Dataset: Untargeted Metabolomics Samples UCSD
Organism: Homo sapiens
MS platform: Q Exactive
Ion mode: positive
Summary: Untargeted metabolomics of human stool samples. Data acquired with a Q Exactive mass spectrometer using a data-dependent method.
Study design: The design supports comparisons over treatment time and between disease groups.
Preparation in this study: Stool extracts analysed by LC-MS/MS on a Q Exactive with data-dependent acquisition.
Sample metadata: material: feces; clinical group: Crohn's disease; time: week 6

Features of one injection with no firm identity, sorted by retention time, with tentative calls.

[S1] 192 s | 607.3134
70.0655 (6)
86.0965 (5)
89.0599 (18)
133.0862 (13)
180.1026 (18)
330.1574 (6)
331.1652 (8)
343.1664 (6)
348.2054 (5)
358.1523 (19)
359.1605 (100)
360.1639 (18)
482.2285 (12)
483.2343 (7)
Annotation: Likely formula C33H42N4O7 ([M+H]+, ion C33H43N4O7+). Class: Tetrapyrroles and derivatives.
Fragment ions: 70.0655 C4H8N+; 86.0965 C5H12N+; 180.1026 C10H14NO2+; 331.1652 C18H23N2O4+; 343.1664 C19H23N2O4+; 358.1523 C19H22N2O5+•; 359.1605 C19H23N2O5+; 482.2285 C26H32N3O6+

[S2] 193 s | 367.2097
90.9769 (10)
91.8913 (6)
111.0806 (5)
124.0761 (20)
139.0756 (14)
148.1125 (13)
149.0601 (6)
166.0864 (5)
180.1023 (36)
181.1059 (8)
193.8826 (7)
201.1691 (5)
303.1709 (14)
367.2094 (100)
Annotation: Fragments with one fitting formula: 148.1125 C10H14N+, 139.0756 C8H11O2+, 124.0761 C7H10NO+, 111.0806 C7H11O+.

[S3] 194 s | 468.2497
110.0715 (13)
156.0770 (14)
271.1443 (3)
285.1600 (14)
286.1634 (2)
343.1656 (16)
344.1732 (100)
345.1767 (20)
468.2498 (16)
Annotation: Tentative formulas, best first: C26H34N3O5+ 0.80. Top candidate: [M+H]+ of C26H33N3O5. If C26H34N3O5+: main product ions: 343.1656 C19H23N2O4+, 285.1600 C17H21N2O2+, 156.0770 C6H10N3O2+, 110.0715 C5H8N3+.

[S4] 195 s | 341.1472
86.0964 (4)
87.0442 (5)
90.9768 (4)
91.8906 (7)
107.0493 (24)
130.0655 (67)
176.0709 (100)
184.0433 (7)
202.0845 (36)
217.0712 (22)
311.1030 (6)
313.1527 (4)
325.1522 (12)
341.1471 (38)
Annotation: Ion formula probably C17H22N2NaO4+. A better scan would help confirm this.
Fragment ions: 86.0964 C5H12N+; 87.0442 C4H7O2+; 107.0493 C7H7O+; 130.0655 C9H8N+; 176.0709 C10H10NO2+; 202.0845 C10H13NNaO2+; 217.0712 C10H12NNaO3+•; 341.1471 precursor

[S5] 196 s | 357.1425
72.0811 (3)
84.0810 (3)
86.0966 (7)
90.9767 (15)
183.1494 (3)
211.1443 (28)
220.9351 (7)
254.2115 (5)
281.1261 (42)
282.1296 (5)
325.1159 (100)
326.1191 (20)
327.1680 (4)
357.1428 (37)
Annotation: Ion formula probably C17H22N2NaO5+.
Fragment ions: 86.0966 C5H12N+; 211.1443 C11H19N2O2+; 281.1261 C15H18N2NaO2+ (C2H4O3 lost); 325.1159 C16H18N2NaO4+ (CH4O lost); 357.1428 precursor

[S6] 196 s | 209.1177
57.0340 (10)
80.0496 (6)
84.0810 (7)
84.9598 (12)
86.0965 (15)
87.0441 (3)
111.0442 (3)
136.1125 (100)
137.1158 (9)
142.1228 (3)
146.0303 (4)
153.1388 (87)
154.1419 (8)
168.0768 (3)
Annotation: Fragments with one fitting formula: 136.1125 C9H14N+, 86.0965 C5H12N+, 84.0810 C5H10N+, 57.0340 C3H5O+. Often a marker: 86.0965 (leucine or isoleucine immonium); isomers are possible.

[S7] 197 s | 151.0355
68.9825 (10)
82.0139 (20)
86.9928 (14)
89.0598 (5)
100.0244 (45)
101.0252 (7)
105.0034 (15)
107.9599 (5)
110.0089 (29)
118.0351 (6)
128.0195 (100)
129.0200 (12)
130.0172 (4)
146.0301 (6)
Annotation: Likely magnesium adduct ion: MgC5H7N2O2+.

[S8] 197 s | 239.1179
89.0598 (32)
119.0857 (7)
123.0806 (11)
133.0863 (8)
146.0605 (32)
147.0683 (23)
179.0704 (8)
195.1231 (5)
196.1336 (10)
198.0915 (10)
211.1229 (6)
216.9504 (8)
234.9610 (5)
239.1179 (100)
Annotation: Ion formula probably C15H15N2O+. A better scan would help confirm this.
Fragment ions: 119.0857 C9H11+; 123.0806 C8H11O+; 146.0605 C9H8NO+ (C6H7N lost); 147.0683 C9H9NO+•; 198.0915 C13H12NO+ (C2H3N lost); 211.1229 C14H15N2+ (CO lost); 239.1179 precursor

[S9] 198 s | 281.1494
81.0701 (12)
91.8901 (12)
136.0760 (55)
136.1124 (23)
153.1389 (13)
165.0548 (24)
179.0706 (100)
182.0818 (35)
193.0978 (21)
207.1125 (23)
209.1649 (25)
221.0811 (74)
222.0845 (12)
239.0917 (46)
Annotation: Fragments with one fitting formula: 153.1389 C9H17N2+, 136.1124 C9H14N+, 136.0760 C8H10NO+, 81.0701 C6H9+. Often a marker: 136.0760 (tyrosine immonium); isomers are possible. Tentative formulas, best first: C14H21N2O4+ 0.18.

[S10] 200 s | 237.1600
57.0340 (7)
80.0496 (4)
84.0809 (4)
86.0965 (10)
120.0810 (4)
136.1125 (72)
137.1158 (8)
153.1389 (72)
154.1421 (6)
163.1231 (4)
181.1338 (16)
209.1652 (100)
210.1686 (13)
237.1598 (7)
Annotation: Likely formula C13H20N2O2 ([M+H]+, ion C13H21N2O2+).
Fragment ions: 57.0340 C3H5O+; 84.0809 C5H10N+; 86.0965 C5H12N+; 136.1125 C9H14N+; 153.1389 C9H17N2+ (C4H4O2 lost); 181.1338 C10H17N2O+ (C3H4O lost); 209.1652 C12H21N2O+ (CO lost); 237.1598 precursor

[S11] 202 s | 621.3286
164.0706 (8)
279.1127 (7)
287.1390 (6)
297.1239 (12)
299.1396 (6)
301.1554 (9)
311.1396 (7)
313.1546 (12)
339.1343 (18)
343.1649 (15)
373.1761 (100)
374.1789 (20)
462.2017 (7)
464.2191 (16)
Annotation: Ion formula probably C34H45N4O7+.
Fragment ions: 164.0706 C9H10NO2+; 279.1127 C17H15N2O2+; 287.1390 C16H19N2O3+; 297.1239 C17H17N2O3+; 299.1396 C17H19N2O3+; 301.1554 C17H21N2O3+; 311.1396 C18H19N2O3+; 313.1546 C18H21N2O3+; 339.1343 C19H19N2O4+; 343.1649 C19H23N2O4+; 373.1761 C20H25N2O5+; 462.2017 C26H28N3O5+; 464.2191 C26H30N3O5+

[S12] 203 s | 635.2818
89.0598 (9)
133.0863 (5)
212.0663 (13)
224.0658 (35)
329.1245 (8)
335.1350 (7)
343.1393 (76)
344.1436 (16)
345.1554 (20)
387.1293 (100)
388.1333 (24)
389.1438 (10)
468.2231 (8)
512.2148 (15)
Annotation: Fragments with one fitting formula: 133.0863 C6H13O3+, 89.0598 C4H9O2+.

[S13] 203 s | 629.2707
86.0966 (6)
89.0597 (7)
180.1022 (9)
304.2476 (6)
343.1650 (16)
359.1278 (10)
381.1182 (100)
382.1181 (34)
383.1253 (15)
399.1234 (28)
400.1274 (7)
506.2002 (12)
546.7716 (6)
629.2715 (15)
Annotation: Fragments with one fitting formula: 89.0597 C4H9O2+, 86.0966 C5H12N+.

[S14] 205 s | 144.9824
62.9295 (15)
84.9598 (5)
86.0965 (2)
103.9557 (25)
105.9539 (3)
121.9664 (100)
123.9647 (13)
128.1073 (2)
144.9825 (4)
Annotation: Reads as inorganic or metal-containing ion.

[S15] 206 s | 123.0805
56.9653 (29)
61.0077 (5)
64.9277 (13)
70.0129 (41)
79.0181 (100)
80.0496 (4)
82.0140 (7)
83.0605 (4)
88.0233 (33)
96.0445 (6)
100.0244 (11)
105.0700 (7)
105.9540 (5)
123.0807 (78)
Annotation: Likely formula C8H10O ([M+H]+, ion C8H11O+).

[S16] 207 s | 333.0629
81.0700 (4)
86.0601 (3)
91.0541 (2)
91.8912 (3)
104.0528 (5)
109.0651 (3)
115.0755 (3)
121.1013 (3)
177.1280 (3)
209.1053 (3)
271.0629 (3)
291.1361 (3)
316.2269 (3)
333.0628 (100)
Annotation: Likely Sulfadimethoxine, COc1cc(NS(=O)(=O)c2ccc(N)cc2)nc(OC)n1 (C12H14N4O4S, [M+Na]+). Class: Benzene and substituted derivatives. Another ion of the same compound would help confirm this.
Fragment ions: 81.0700 C6H9+; 86.0601 C4H8NO+; 91.0541 C7H7+; 104.0528 C4H10NS+; 109.0651 C7H9O+; 115.0755 C6H11O2+; 121.1013 C9H13+; 271.0629 C11H12N4NaOS+ (CH2O3 lost); 333.0628 precursor

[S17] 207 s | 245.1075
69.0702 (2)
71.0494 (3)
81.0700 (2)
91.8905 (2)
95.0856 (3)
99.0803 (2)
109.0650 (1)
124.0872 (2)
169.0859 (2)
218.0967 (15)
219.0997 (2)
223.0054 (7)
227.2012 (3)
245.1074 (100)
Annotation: Ion formula probably C17H13N2+.

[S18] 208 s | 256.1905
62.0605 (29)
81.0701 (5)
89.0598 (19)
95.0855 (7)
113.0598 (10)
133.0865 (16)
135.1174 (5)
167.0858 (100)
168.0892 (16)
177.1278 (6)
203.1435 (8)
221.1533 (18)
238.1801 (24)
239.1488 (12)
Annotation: Ion formula probably C14H26NO3+. Some main peaks are unassigned, so the spectrum may be mixed.

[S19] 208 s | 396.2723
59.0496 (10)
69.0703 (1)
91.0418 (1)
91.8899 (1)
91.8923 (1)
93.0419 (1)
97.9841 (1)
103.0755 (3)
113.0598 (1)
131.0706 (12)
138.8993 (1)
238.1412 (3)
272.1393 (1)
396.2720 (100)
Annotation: Likely formula C20H39NO5 ([M+Na]+, ion C20H39NNaO5+). Class: Organonitrogen compounds. Another ion of the same compound would help confirm this.
Fragment ions: 59.0496 C3H7O+; 69.0703 C5H9+; 97.9841 CHNNaO3+; 103.0755 C5H11O2+; 113.0598 C6H9O2+; 131.0706 C6H11O3+; 238.1412 C11H21NNaO3+; 396.2720 precursor

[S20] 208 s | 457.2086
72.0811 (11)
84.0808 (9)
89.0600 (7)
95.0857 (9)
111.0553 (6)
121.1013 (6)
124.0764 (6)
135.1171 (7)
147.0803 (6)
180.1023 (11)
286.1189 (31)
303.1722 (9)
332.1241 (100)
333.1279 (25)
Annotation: Ion formula probably C23H29N4O6+.
Fragment ions: 72.0811 C4H10N+; 84.0808 C5H10N+; 95.0857 C7H11+; 111.0553 C5H7N2O+; 121.1013 C9H13+; 124.0764 C7H10NO+; 135.1171 C10H15+; 147.0803 C10H11O+; 180.1023 C10H14NO2+; 286.1189 C15H16N3O3+; 332.1241 C16H18N3O5+

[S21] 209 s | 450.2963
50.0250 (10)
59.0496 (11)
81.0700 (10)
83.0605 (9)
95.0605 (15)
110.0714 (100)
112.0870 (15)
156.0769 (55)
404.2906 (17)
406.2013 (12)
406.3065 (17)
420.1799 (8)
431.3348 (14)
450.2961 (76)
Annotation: Ion formula probably C24H40N3O5+.
Fragment ions: 59.0496 C3H7O+; 81.0700 C6H9+; 83.0605 C4H7N2+; 95.0605 C5H7N2+; 110.0714 C5H8N3+; 112.0870 C5H10N3+; 156.0769 C6H10N3O2+; 404.2906 C23H38N3O3+ (CH2O2 lost); 406.3065 C23H40N3O3+ (CO2 lost); 450.2961 precursor

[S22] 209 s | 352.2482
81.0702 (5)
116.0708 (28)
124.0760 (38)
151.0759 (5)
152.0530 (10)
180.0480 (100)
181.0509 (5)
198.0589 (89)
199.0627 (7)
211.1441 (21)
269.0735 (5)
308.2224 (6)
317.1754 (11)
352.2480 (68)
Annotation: Ion formula probably C20H34NO4+. A better scan would help confirm this. Some main peaks are unassigned, so the spectrum may be mixed.

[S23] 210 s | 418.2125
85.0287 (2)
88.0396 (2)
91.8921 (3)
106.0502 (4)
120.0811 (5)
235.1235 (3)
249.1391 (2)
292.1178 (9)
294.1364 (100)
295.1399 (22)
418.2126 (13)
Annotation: Fragments with one fitting formula: 120.0811 C8H10N+. Tentative formulas, best first: C25H28N3O3+ 0.22.

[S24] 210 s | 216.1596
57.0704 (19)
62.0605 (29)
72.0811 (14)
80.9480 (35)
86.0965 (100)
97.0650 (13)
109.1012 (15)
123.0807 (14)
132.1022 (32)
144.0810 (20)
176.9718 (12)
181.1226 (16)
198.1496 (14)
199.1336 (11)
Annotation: Likely formula C11H21NO3 ([M+H]+, ion C11H22NO3+).
Fragment ions: 57.0704 C4H9+; 62.0605 C2H8NO+; 72.0811 C4H10N+; 86.0965 C5H12N+; 97.0650 C6H9O+; 109.1012 C8H13+; 123.0807 C8H11O+ (C3H11NO2 lost); 132.1022 C6H14NO2+ (C5H8O lost); 181.1226 C11H17O2+ (H2O + NH3 lost); 198.1496 C11H20NO2+ (H2O lost); 199.1336 C11H19O3+ (NH3 lost)

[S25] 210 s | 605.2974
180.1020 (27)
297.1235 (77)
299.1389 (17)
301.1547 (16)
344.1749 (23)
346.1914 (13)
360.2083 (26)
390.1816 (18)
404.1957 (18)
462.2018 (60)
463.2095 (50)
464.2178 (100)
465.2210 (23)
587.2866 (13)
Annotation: Likely formula C33H40N4O7 ([M+H]+, ion C33H41N4O7+). Class: Tetrapyrroles and derivatives.
Fragment ions: 180.1020 C10H14NO2+; 297.1235 C17H17N2O3+; 299.1389 C17H19N2O3+; 301.1547 C17H21N2O3+; 346.1914 C22H24N3O+; 360.2083 C23H26N3O+; 390.1816 C23H24N3O3+; 404.1957 C21H28N2O6+•; 462.2018 C26H28N3O5+; 463.2095 C26H29N3O5+•; 464.2178 C26H30N3O5+; 587.2866 C33H39N4O6+ (H2O lost)

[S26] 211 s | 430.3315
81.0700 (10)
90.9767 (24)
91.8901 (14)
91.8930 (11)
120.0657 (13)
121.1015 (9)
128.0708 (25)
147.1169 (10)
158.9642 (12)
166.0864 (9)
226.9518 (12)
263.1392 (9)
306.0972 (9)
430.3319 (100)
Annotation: Ion formula probably C27H44NO3+.

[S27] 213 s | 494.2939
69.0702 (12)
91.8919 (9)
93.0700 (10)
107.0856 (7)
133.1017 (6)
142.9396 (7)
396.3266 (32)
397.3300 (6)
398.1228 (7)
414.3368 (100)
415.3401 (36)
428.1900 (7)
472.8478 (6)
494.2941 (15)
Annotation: Likely formula C27H43NO5S ([M+H]+, ion C27H44NO5S+).
Fragment ions: 69.0702 C5H9+; 93.0700 C7H9+; 107.0856 C8H11+; 133.1017 C10H13+; 396.3266 C27H42NO+ (H2O4S lost); 414.3368 C27H44NO2+ (SO3 lost); 494.2941 precursor

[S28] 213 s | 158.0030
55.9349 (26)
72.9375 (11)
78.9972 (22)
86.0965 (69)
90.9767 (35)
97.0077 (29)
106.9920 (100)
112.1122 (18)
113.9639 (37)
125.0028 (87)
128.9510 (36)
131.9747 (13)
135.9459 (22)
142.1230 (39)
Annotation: Unknown.

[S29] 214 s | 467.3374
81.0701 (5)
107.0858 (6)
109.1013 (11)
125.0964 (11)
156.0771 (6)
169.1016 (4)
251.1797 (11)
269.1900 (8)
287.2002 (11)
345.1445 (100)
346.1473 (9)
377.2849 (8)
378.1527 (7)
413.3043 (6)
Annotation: Ion formula probably C27H47O6+. Some main peaks are unassigned, so the spectrum may be mixed.
